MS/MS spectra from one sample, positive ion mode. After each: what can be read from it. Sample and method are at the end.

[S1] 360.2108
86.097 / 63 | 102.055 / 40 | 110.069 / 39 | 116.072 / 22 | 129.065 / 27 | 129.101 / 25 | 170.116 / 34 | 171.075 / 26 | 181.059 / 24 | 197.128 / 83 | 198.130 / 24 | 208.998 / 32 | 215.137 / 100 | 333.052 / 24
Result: Low-mass fragments fit 116.072 C5H10NO2+, 102.055 C4H8NO2+, 86.097 C5H12N+. No formula scored well. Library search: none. Retention 2.0 min.

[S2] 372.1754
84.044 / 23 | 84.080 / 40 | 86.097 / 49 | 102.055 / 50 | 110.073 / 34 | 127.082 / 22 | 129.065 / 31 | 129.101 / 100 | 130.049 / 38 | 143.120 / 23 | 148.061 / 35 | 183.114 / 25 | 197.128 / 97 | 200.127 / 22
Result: Best ion formula, uncertain: C16H26N3O7+. This scan alone may not settle the call. Confidence 0.78. Retention 2.0 min.
Chance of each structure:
- 0.08 Glu-Leu-Glu, CC(C)CC(NC(=O)C(N)CCC(=O)O)C(=O)NC(CCC(=O)O)C(=O)O as [M+H-H2O]+
- 0.03 CC(C)CC(NC(=O)C1CCC(=O)N1)C(=O)NC(CCC(=O)O)C(=O)O as [M+H]+ (in silico)
- 0.89 not listed
Assigned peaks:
- 84.044 C4H6NO+
- 84.080 C5H10N+
- 86.097 C5H12N+
- 102.055 C4H8NO2+
- 129.065 C5H9N2O2+
- 129.101 C6H13N2O+
- 130.049 C5H8NO3+
- 148.061 C5H10NO4+
- 183.114 C9H15N2O2+
- 197.128 C10H17N2O2+
- 200.127 C10H18NO3+

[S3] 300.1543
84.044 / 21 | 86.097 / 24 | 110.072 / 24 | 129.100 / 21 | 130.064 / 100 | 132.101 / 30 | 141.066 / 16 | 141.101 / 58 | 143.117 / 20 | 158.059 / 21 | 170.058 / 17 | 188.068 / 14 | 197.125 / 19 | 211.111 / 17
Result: Low-mass fragments fit 86.097 C5H12N+. Tentative formulas, best first: C13H22N3O5+ 0.23. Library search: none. Retention 2.2 min.

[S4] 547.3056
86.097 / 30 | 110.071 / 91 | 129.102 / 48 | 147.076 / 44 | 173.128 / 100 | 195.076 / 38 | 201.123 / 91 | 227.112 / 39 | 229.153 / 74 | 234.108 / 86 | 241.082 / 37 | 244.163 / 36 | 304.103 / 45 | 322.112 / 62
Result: Likely formula C23H42N6O9 ([M+H]+, ion C23H43N6O9+). This scan alone may not settle the call. Confidence 0.90. Retention 2.6 min.
Assigned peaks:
- 86.097 C5H12N+
- 110.071 C5H8N3+
- 129.102 C6H13N2O+
- 147.076 C5H11N2O3+
- 173.128 C8H17N2O2+
- 195.076 C9H11N2O3+
- 201.123 C9H17N2O3+
- 229.153 C11H21N2O3+
- 234.108 C8H16N3O5+
- 244.163 C11H22N3O3+
- 304.103 C12H18NO8+
- 322.112 C12H20NO9+

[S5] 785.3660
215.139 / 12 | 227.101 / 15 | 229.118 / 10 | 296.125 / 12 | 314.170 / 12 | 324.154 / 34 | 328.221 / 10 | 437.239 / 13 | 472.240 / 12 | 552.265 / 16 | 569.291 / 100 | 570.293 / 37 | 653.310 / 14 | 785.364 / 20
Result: Best ion formula, uncertain: C33H53N8O14+. Confidence 0.59. Retention 2.6 min.
Assigned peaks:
- 215.139 C10H19N2O3+
- 785.364 C33H53N8O14+ precursor

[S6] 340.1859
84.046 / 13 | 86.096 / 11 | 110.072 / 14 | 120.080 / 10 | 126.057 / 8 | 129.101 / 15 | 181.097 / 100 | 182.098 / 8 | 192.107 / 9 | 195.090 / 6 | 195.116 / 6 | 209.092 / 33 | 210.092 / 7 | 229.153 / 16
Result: The ion is C16H26N3O5+. This scan alone may not settle the call. Confidence 0.93. Retention 2.9 min.
Chance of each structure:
- 0.04 Glu-Pro-Ile, CCC(C)C(NC(=O)C1CCCN1C(=O)C(N)CCC(=O)O)C(=O)O as [M+H-H2O]+
- 0.03 CCC(C)C(NC(=O)C1CCCN1C(=O)C1CCC(=O)N1)C(=O)O as [M+H]+ (in silico)
- 0.03 Glu-Pro-Leu, CC(C)CC(NC(=O)C1CCCN1C(=O)C(N)CCC(=O)O)C(=O)O as [M+H-H2O]+
- 0.03 CCC(C)C(NC(=O)C1CCC(=O)N1)C(=O)N1CCCC1C(=O)O as [M+H]+
- 0.87 not listed
Assigned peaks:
- 84.046 C4H6NO+
- 86.096 C5H12N+
- 110.072 C5H8N3+
- 120.080 C8H10N+
- 126.057 C6H8NO2+
- 129.101 C6H13N2O+
- 181.097 C9H13N2O2+
- 195.090 C13H11N2+
- 195.116 C15H15+
- 209.092 C10H13N2O3+
- 210.092 C14H12NO+
- 229.153 C11H21N2O3+

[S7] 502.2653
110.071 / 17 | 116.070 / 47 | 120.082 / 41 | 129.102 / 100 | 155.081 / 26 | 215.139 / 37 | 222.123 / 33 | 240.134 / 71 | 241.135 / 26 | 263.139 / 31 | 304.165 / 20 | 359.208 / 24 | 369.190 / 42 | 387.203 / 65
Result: Likely formula C25H35N5O6 ([M+H]+, ion C25H36N5O6+). Confidence 0.88. Retention 3.1 min.
Chance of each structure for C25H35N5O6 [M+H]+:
- 0.20 NCCCCC(NC(=O)C1CCC(=O)N1)C(=O)NC(Cc1ccccc1)C(=O)N1CCCC1C(=O)O (in silico)
- 0.80 not listed
Assigned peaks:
- 110.071 C5H8N3+
- 116.070 C5H10NO2+
- 120.082 C8H10N+
- 129.102 C6H13N2O+
- 155.081 C7H11N2O2+
- 215.139 C10H19N2O3+
- 222.123 C11H16N3O2+
- 240.134 C11H18N3O3+
- 263.139 C14H19N2O3+
- 359.208 C19H27N4O3+
- 369.190 C20H25N4O3+
- 387.203 C20H27N4O4+

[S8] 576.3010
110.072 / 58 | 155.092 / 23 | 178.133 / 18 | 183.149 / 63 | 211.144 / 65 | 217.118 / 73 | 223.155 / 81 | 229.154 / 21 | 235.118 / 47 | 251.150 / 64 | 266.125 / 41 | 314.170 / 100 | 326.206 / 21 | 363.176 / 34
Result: No formula scored well. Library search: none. Retention 3.3 min.

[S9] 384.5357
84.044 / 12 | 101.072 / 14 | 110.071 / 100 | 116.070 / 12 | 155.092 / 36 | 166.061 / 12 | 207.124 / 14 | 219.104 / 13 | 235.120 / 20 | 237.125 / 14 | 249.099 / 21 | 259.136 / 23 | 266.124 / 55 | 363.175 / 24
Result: Low-mass fragments fit 116.070 C5H10NO2+, 101.072 C4H9N2O+. No formula scored well. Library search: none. Retention 3.5 min.

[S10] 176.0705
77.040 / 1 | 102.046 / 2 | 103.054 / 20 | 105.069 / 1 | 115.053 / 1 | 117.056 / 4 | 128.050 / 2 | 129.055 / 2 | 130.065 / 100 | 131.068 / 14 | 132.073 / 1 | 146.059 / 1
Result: [M+H]+ of C10H9NO2, probably Indole-3-acetic acid, O=C(O)Cc1c[nH]c2ccccc12. Confidence 0.71. Retention 3.6 min.
Chance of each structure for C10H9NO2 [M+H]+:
- 0.71 Indole-3-acetic acid, O=C(O)Cc1c[nH]c2ccccc12
- 0.29 not listed
Assigned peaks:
- 103.054 C8H7+ loss of C2H3NO2
- 130.065 C9H8N+ indolylmethyl (quinolinium)

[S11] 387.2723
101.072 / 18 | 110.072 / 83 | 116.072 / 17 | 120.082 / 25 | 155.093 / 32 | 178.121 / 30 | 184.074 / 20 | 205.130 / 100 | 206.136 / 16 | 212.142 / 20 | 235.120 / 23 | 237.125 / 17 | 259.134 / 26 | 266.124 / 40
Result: The ion is C20H36N4NaO2+. This scan alone may not settle the call. Confidence 0.94. Retention 3.7 min.
Assigned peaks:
- 101.072 C4H9N2O+
- 110.072 C5H8N3+
- 116.072 C5H10NO2+
- 120.082 C8H10N+
- 155.093 C6H11N4O+
- 205.130 C10H18N2NaO+

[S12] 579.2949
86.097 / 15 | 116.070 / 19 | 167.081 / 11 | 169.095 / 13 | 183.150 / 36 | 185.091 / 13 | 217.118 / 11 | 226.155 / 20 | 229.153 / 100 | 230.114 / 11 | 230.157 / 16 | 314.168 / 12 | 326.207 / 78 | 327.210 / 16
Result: Low-mass fragments fit 116.070 C5H10NO2+, 86.097 C5H12N+. No formula scored well. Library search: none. Retention 3.9 min.

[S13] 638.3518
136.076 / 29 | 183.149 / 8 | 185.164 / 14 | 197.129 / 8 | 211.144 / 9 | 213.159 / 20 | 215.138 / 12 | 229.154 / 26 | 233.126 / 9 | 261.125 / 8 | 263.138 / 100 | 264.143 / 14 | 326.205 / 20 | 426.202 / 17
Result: No formula scored well. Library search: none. Retention 4.0 min.

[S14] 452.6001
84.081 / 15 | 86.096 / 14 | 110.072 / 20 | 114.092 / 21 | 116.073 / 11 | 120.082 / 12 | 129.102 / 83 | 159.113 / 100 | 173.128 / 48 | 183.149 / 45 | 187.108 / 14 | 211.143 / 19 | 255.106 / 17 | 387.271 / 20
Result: Low-mass fragments fit 86.096 C5H12N+, 84.081 C5H10N+. No formula scored well. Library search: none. Retention 4.1 min.

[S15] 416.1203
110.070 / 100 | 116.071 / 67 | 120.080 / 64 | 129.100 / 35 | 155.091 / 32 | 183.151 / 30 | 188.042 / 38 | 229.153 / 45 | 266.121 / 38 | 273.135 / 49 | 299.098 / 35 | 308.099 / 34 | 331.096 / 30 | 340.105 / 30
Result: Low-mass fragments fit 116.071 C5H10NO2+. No formula scored well. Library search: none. Retention 4.2 min.

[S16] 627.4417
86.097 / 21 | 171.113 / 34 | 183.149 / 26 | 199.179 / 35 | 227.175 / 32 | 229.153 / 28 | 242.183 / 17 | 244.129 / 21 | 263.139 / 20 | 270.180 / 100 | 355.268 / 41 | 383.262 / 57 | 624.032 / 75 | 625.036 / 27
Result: Low-mass fragments fit 86.097 C5H12N+. No formula scored well. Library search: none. Retention 4.2 min.

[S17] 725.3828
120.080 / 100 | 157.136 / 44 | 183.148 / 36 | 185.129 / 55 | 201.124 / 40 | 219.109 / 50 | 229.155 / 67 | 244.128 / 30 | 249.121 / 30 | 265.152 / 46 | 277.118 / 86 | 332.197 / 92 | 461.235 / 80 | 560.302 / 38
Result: Low-mass fragments fit 157.136 C8H17N2O+. No formula scored well. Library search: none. Retention 4.3 min.

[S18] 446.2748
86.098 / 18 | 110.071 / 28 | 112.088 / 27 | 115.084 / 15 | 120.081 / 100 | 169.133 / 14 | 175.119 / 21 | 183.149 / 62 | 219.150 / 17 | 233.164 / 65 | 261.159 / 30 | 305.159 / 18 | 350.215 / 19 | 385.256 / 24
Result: Low-mass fragments fit 86.098 C5H12N+. No formula scored well. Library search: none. Retention 4.3 min.

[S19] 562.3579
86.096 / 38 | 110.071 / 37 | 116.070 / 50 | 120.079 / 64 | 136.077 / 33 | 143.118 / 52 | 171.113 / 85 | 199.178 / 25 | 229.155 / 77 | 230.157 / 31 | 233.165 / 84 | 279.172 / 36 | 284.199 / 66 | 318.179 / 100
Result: Low-mass fragments fit 116.070 C5H10NO2+, 86.096 C5H12N+. No formula scored well. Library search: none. Retention 4.3 min.

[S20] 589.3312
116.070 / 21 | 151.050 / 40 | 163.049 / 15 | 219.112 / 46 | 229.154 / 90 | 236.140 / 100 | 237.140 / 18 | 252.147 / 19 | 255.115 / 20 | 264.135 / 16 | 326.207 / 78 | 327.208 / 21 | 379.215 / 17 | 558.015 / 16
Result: Likely formula C29H44N6O7 ([M+H]+, ion C29H45N6O7+). This scan alone may not settle the call. Confidence 0.76. Retention 4.5 min.
Assigned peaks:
- 116.070 C5H10NO2+
- 151.050 C7H7N2O2+
- 219.112 C12H15N2O2+
- 229.154 C11H21N2O3+
- 236.140 C12H18N3O2+
- 264.135 C13H18N3O3+

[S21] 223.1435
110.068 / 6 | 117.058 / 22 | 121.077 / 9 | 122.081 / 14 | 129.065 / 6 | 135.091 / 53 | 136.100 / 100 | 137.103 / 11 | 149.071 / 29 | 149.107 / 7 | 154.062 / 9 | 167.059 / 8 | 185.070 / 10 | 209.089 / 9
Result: Best ion formula, uncertain: C12H19N2O2+. Confidence 0.83. Retention 4.5 min.
Assigned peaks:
- 121.077 C7H9N2+
- 129.065 C5H9N2O2+ loss of C7H10
- 135.091 C8H11N2+ loss of C4H8O2
- 149.071 C8H9N2O+ loss of C4H10O
- 149.107 C9H13N2+ loss of C3H6O2

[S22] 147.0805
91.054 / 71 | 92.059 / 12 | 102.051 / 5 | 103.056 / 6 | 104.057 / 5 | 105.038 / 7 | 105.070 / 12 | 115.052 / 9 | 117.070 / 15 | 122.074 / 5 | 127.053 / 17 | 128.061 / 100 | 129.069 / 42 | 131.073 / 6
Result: Best ion formula, uncertain: C10H11O+. Confidence 0.85. Retention 4.6 min.
Assigned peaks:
- 91.054 C7H7+ loss of C3H4O
- 103.056 C8H7+ loss of C2H4O
- 105.070 C8H9+ loss of C2H2O
- 117.070 C9H9+ loss of CH2O
- 129.069 C10H9+ loss of H2O

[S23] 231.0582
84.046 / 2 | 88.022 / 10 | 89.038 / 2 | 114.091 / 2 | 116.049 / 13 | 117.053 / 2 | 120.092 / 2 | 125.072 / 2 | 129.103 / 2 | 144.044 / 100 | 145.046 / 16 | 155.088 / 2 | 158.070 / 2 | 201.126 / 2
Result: [M+H]+ of C12H10N2OS; best candidate, uncertain: 3-(4,5-dihydro-1,3-thiazole-2-carbonyl)-1H-indole, O=C(C1=NCCS1)c1c[nH]c2ccccc12. Confidence 0.53. Retention 4.8 min.
Chance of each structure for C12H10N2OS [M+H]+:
- 0.53 3-(4,5-dihydro-1,3-thiazole-2-carbonyl)-1H-indole, O=C(C1=NCCS1)c1c[nH]c2ccccc12
- 0.47 not listed
Assigned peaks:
- 88.022 C3H6NS+
- 116.049 C8H6N+
- 144.044 C9H6NO+ loss of C3H5NS

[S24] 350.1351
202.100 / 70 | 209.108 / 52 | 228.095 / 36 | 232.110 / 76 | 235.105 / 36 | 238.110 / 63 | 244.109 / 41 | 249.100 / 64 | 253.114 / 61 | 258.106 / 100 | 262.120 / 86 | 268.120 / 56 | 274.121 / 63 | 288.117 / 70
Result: Tentative formulas, best first: C12H26NNaO7P+ 0.84. Top candidate: [M+Na]+ of C12H26NO7P. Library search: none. Retention 5.0 min.

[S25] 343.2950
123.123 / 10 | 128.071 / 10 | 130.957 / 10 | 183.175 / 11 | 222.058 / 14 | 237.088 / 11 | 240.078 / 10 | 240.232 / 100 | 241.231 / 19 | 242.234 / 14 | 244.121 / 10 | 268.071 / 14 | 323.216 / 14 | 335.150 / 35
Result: Best ion formula, uncertain: C19H39N2O3+. Some main peaks are unassigned, so the spectrum may be mixed. Retention 5.3 min.

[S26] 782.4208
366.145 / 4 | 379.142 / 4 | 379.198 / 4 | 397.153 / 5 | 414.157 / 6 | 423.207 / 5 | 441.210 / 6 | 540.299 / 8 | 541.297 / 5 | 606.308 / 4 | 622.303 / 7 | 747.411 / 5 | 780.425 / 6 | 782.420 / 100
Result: No formula scored well. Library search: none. Retention 5.4 min.

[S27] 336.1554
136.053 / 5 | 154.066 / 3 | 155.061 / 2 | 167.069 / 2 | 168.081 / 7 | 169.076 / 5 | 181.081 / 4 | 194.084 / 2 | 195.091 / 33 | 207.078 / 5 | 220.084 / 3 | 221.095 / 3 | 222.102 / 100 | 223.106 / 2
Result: Tentative formulas, best first: C16H22N3O5+ 0.28. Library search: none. Retention 5.7 min.

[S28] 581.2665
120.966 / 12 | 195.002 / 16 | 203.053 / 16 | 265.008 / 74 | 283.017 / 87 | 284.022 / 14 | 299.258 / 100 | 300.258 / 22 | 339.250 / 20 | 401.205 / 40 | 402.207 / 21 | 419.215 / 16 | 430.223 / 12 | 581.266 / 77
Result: Likely the lipid LPI 15:0 (C24H47O12P, [M+Na]+). Confidence 0.74. Retention 5.9 min.
Assigned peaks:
- 195.002 C3H9NaO6P+
- 299.258 C18H35O3+
- 401.205 C18H35NaO6P+
- 419.215 C18H37NaO7P+
- 581.266 C24H47NaO12P+ precursor

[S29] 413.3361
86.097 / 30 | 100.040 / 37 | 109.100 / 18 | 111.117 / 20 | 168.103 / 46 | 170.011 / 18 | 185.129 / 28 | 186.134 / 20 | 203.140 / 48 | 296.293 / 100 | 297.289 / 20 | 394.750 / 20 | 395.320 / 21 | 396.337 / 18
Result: Best ion formula, uncertain: C23H45N2O4+. This scan alone may not settle the call. Confidence 0.82. Retention 6.7 min.
Chance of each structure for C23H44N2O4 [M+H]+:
- 0.28 5-oxo-2-(pentadecanoylamino)-5-(propylamino)pentanoic acid, CCCCCCCCCCCCCCC(=O)NC(CCC(=O)NCCC)C(=O)O
- 0.72 not listed
Assigned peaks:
- 86.097 C5H12N+
- 100.040 C4H6NO2+
- 109.100 C8H13+
- 111.117 C8H15+
- 168.103 C9H14NO2+
- 185.129 C9H17N2O2+
- 203.140 C9H19N2O3+
- 296.293 C19H38NO+
- 297.289 C18H37N2O+

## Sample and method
Source given for the study: environmental samples
MS platform: maXis
Preparation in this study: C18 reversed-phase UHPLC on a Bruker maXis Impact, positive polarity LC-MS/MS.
Setting: cave
Material: bacterial isolate
Dataset: Cave Bacteria Metabolic Profiling
